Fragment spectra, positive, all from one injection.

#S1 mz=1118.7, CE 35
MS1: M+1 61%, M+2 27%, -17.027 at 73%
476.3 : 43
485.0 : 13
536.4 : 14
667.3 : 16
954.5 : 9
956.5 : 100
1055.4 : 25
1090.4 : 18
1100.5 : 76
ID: Best ion formula, uncertain: C60H96N9O11+. This ion alone may not settle the call. Eluted at 2313 s.

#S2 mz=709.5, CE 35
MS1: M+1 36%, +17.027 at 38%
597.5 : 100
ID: Best ion formula, uncertain: C40H70O8P+. Eluted at 2314 s.

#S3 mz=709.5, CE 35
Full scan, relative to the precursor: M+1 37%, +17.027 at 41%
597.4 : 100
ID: [M+H]+ of C40H69O8P; a weak lead is CCC=CCC=CCC=CCCCCCCCC(=O)OC(COC(=O)CCCCCCCC=CCC=CCCCCC)COP(=O)(O)OC or something close to it. This scan alone may not settle the call. Eluted at 2312 s.
Candidates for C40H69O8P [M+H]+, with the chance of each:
CCC=CCC=CCC=CCCCCCCCCCC(=O)OC(COC(=O)CCCCCCCC=CCC=CCCC)COP(=O)(O)OC (0.11)
CCC=CCC=CCC=CCC=CCCCCCCCCC(=O)OC(COC(=O)CCCCCCCC=CCCCC)COP(=O)(O)OC (0.07)
CCC=CCC=CCC=CCCCCCCCC(=O)OC(COC(=O)CCCCCCCC=CCC=CCCCCC)COP(=O)(O)OC (0.07)
CCC=CCC=CCC=CCC=CCCCCCCC(=O)OC(COC(=O)CCCCCCCC=CCCCCCC)COP(=O)(O)OC (0.06)
CCC=CCC=CCC=CCCCCCC(=O)OC(COC(=O)CCCCCCCCCC=CCC=CCCCCC)COP(=O)(O)OC (0.05)
not listed (0.64)

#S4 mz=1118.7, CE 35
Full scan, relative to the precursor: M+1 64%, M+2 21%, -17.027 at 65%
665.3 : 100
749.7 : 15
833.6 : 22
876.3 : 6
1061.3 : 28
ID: Best ion formula, uncertain: C60H96N9O11+. This ion alone may not settle the call. Eluted at 2311 s.

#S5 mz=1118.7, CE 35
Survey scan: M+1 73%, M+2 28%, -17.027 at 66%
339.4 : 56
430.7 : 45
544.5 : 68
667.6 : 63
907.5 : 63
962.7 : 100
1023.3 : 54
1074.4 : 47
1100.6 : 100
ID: Best ion formula, uncertain: C60H96N9O11+. This ion alone may not settle the call. Eluted at 2321 s.

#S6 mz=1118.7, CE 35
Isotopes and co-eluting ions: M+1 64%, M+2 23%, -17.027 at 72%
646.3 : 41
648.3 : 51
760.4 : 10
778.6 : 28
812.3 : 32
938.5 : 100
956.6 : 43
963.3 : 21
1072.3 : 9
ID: Best ion formula, uncertain: C60H96N9O11+. This ion alone may not settle the call. Eluted at 2317 s.

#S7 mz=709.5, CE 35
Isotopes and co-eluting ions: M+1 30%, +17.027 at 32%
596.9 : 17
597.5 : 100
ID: Best ion formula, uncertain: C40H70O8P+. This scan alone may not settle the call. Eluted at 2320 s.

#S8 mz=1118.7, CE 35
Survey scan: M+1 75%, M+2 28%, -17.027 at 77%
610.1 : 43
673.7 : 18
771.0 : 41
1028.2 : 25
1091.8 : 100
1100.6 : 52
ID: Best ion formula, uncertain: C60H96N9O11+. This ion alone may not settle the call. Eluted at 2325 s.

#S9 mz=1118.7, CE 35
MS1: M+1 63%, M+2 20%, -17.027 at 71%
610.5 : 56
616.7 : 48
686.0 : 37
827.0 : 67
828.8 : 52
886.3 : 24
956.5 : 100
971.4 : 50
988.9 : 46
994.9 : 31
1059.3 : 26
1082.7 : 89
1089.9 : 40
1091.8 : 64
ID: Best ion formula, uncertain: C60H96N9O11+. This ion alone may not settle the call. Eluted at 2315 s.

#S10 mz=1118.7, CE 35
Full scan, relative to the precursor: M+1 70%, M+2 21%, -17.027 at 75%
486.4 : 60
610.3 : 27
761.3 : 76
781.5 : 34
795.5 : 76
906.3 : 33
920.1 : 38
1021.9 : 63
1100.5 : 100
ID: Best ion formula, uncertain: C60H96N9O11+. This ion alone may not settle the call. Eluted at 2320 s.

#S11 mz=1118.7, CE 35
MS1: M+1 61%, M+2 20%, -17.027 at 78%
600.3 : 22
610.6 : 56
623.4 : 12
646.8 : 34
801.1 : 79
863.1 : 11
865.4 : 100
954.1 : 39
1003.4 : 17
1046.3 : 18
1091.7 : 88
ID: Best ion formula, uncertain: C60H96N9O11+. This ion alone may not settle the call. Eluted at 2323 s.

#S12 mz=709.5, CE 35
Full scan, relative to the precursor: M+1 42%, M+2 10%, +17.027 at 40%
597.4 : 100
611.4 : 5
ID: Best ion formula, uncertain: C40H70O8P+. This scan alone may not settle the call. Eluted at 2318 s.

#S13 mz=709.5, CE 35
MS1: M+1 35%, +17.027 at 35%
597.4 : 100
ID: [M+H]+ of C40H69O8P; a weak lead is CCC=CCC=CCC=CCCCCCCCC(=O)OC(COC(=O)CCCCCCCC=CCC=CCCCCC)COP(=O)(O)OC or something close to it. This scan alone may not settle the call. Eluted at 2324 s.
Candidates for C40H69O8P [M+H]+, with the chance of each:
CCC=CCC=CCC=CCCCCCCCCCC(=O)OC(COC(=O)CCCCCCCC=CCC=CCCC)COP(=O)(O)OC (0.11)
CCC=CCC=CCC=CCC=CCCCCCCCCC(=O)OC(COC(=O)CCCCCCCC=CCCCC)COP(=O)(O)OC (0.07)
CCC=CCC=CCC=CCCCCCCCC(=O)OC(COC(=O)CCCCCCCC=CCC=CCCCCC)COP(=O)(O)OC (0.07)
CCC=CCC=CCC=CCC=CCCCCCCC(=O)OC(COC(=O)CCCCCCCC=CCCCCCC)COP(=O)(O)OC (0.06)
CCC=CCC=CCC=CCCCCCC(=O)OC(COC(=O)CCCCCCCCCC=CCC=CCCCCC)COP(=O)(O)OC (0.05)
not listed (0.64)

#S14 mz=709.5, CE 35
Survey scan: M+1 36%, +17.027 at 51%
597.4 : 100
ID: Best ion formula, uncertain: C40H70O8P+. This scan alone may not settle the call. Eluted at 2316 s.

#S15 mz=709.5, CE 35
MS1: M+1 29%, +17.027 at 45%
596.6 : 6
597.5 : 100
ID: [M+H]+ of C40H69O8P; a weak lead is CCC=CCC=CCC=CCCCCCCCC(=O)OC(COC(=O)CCCCCCCC=CCC=CCCCCC)COP(=O)(O)OC or something close to it. This scan alone may not settle the call. Eluted at 2322 s.
Candidates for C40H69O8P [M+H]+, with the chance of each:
CCC=CCC=CCC=CCCCCCCCCCC(=O)OC(COC(=O)CCCCCCCC=CCC=CCCC)COP(=O)(O)OC (0.11)
CCC=CCC=CCC=CCC=CCCCCCCCCC(=O)OC(COC(=O)CCCCCCCC=CCCCC)COP(=O)(O)OC (0.07)
CCC=CCC=CCC=CCCCCCCCC(=O)OC(COC(=O)CCCCCCCC=CCC=CCCCCC)COP(=O)(O)OC (0.07)
CCC=CCC=CCC=CCC=CCCCCCCC(=O)OC(COC(=O)CCCCCCCC=CCCCCCC)COP(=O)(O)OC (0.06)
CCC=CCC=CCC=CCCCCCC(=O)OC(COC(=O)CCCCCCCCCC=CCC=CCCCCC)COP(=O)(O)OC (0.05)
not listed (0.64)

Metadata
Source given for the study: Brassica oleracea var. capitata
MS platform: LTQ-FT (Thermo Fisher Scientific)
Sample: organism: Brassica oleracea var. capitata; cultivar: Kinkei201gou; tissue: leaf
Study: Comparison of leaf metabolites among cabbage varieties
